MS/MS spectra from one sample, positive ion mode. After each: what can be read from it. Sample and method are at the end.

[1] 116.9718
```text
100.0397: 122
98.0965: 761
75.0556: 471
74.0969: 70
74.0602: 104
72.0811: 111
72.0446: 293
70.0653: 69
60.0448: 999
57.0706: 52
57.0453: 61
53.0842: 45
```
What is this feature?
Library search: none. No formula scored well. Retention time: 393 s.

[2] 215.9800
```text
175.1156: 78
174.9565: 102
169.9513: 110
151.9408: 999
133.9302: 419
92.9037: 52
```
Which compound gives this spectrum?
Reads as inorganic or metal-containing ion. Confidence 0.80. Retention time: 406 s.

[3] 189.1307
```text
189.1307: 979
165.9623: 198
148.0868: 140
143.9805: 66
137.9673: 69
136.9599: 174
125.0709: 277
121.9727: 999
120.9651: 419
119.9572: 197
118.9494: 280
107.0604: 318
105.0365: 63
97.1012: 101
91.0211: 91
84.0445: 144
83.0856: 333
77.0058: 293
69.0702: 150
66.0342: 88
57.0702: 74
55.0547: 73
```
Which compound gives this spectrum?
Likely formula C10H20OS ([M+H]+, ion C10H21OS+). Some main peaks are unassigned, so the spectrum may be mixed. Retention time: 416 s.

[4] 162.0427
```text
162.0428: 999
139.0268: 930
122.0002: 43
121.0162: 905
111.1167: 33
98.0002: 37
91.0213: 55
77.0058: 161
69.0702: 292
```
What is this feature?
Likely calcium adduct ion: CaC2H10N4O2+. Confidence 0.67. Retention time: 400 s.

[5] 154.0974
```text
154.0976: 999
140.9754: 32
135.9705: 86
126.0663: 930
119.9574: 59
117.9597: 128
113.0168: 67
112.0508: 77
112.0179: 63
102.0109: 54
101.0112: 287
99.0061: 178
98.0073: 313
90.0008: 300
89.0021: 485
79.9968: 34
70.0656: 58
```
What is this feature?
Likely formula C7H11N3O ([M+H]+, ion C7H12N3O+). Retention time: 408 s.

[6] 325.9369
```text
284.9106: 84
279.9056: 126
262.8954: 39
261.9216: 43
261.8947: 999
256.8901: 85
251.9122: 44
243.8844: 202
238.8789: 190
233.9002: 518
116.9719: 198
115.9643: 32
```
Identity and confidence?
Reads as inorganic or metal-containing ion. Confidence 0.80. Retention time: 417 s.

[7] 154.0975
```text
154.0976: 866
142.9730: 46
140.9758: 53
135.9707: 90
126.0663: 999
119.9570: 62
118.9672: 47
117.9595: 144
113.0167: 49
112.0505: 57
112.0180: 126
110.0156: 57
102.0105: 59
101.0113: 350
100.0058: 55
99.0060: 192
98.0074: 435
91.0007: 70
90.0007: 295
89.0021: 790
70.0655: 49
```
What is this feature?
Likely formula C7H11N3O ([M+H]+, ion C7H12N3O+). Some main peaks are unassigned, so the spectrum may be mixed. Retention time: 388 s.

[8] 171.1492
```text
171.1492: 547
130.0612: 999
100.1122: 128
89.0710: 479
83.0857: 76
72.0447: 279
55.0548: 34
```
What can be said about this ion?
Likely formula C9H18N2O ([M+H]+, ion C9H19N2O+). Retention time: 413 s.

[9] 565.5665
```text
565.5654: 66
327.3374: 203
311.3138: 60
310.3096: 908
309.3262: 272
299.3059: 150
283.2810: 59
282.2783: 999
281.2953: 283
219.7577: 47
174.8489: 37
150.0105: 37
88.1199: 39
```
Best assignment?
Likely N-[2-(hexadecanoylamino)ethyl]octadecanamide, CCCCCCCCCCCCCCCCCC(=O)NCCNC(=O)CCCCCCCCCCCCCCC or a close isomer (C36H72N2O2, [M+H]+). Confidence 0.73. Retention time: 405 s.
Possible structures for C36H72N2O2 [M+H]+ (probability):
  N-[2-(hexadecanoylamino)ethyl]octadecanamide, CCCCCCCCCCCCCCCCCC(=O)NCCNC(=O)CCCCCCCCCCCCCCC, p=73%
  something else, p=27%
Fragment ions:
  281.2953 C18H37N2+
  282.2783 C18H36NO+
  299.3059 C18H39N2O+
  309.3262 C20H41N2+
  310.3096 C20H40NO+
  327.3374 C20H43N2O+
  565.5654 C36H73N2O2+ precursor

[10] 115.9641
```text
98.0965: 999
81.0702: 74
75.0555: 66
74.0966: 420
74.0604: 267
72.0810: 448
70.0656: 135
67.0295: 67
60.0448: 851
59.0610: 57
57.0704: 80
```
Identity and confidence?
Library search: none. No formula scored well. Retention time: 415 s.

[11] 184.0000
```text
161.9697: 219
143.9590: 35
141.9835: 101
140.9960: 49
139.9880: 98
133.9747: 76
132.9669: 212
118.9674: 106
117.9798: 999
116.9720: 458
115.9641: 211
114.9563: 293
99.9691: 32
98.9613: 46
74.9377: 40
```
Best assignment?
Reads as inorganic or metal-containing ion. Confidence 0.80. Retention time: 390 s.

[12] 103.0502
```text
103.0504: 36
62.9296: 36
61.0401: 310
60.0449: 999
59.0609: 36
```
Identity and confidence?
[M+H]+ of C3H6N2O2, probably Acetylurea, CC(=O)NC(N)=O. Confidence 0.80. Retention time: 398 s.
Possible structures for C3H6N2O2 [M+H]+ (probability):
  Acetylurea, CC(=O)NC(N)=O, p=80%
  something else, p=20%
Fragment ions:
  60.0449 C2H6NO+ (loss of HNCO)
  103.0504 C3H7N2O2+ precursor

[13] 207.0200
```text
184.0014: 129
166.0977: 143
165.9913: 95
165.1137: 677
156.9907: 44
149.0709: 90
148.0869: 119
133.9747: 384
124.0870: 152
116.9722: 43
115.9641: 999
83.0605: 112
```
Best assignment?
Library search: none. No formula scored well. Retention time: 416 s.

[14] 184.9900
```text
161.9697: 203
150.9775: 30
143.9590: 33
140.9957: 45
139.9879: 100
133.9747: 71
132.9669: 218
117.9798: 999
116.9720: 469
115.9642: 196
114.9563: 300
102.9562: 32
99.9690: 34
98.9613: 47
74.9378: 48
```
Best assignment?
Reads as inorganic or metal-containing ion. Confidence 0.80. Retention time: 411 s.

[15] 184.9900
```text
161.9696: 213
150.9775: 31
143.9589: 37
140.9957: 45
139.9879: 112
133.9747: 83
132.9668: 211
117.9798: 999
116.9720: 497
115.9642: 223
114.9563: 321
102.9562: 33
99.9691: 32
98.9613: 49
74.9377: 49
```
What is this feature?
Reads as inorganic or metal-containing ion. Confidence 0.80. Retention time: 391 s.

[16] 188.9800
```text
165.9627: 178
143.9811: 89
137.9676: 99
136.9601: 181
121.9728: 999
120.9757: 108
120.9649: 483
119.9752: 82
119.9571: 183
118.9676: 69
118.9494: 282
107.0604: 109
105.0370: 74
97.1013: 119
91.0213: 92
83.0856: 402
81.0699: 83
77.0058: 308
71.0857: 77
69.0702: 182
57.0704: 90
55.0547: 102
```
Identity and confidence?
Reads as inorganic or metal-containing ion. A better scan would help confirm this. Confidence 0.78. Retention time: 404 s.

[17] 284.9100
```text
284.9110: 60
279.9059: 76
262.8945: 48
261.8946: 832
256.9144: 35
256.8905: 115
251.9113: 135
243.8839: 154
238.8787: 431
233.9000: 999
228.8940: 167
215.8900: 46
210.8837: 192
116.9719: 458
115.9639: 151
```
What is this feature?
Reads as inorganic or metal-containing ion. Confidence 0.80. Retention time: 406 s.

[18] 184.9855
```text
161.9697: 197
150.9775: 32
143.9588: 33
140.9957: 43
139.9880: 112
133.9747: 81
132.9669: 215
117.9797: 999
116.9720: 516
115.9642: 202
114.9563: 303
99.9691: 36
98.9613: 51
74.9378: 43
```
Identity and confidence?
Reads as inorganic or metal-containing ion. Confidence 0.80. Retention time: 401 s.

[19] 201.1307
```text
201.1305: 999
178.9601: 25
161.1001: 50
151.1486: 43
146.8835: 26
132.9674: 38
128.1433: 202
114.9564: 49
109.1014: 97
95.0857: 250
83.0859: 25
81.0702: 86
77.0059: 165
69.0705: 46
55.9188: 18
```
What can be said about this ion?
Best ion formula, uncertain: C11H21OS+. Confidence 0.71. Retention time: 393 s.
Fragment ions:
  69.0705 C5H9+
  77.0059 C2H5OS+
  81.0702 C6H9+
  83.0859 C6H11+
  95.0857 C7H11+
  109.1014 C8H13+ (loss of C3H8OS)
  151.1486 C11H19+ (loss of H2OS)
  161.1001 C8H17OS+ (loss of C3H4)
  201.1305 C11H21OS+ precursor

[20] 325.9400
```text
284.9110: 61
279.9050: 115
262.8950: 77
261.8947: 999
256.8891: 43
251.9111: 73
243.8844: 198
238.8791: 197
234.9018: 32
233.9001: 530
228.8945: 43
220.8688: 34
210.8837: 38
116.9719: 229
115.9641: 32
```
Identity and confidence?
Reads as inorganic or metal-containing ion. Confidence 0.80. Retention time: 387 s.

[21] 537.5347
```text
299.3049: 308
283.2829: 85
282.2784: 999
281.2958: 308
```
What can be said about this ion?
Tentatively N-[2-(hexadecanoylamino)ethyl]hexadecanamide, CCCCCCCCCCCCCCCC(=O)NCCNC(=O)CCCCCCCCCCCCCCC or a related isomer (C34H68N2O2, [M+H]+). Confidence 0.68. Retention time: 402 s.
Possible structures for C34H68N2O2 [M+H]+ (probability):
  N-[2-(hexadecanoylamino)ethyl]hexadecanamide, CCCCCCCCCCCCCCCC(=O)NCCNC(=O)CCCCCCCCCCCCCCC, p=68%
  something else, p=32%
Fragment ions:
  281.2958 C18H37N2+
  282.2784 C18H36NO+
  299.3049 C18H39N2O+

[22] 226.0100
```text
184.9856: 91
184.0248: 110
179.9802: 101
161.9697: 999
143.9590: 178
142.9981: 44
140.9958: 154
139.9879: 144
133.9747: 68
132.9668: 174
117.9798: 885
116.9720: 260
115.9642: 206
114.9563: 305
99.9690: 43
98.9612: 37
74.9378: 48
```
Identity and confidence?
Reads as inorganic or metal-containing ion. Confidence 0.80. Retention time: 417 s.

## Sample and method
Source given for the study: environmental samples
Instrument: Q Exactive
Preparation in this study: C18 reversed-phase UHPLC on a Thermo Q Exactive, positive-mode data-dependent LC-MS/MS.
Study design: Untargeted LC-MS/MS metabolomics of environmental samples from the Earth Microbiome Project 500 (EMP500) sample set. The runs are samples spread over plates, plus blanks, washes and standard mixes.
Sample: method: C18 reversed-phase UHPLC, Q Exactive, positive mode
Title: EMP 500 Metabolomics
Keywords: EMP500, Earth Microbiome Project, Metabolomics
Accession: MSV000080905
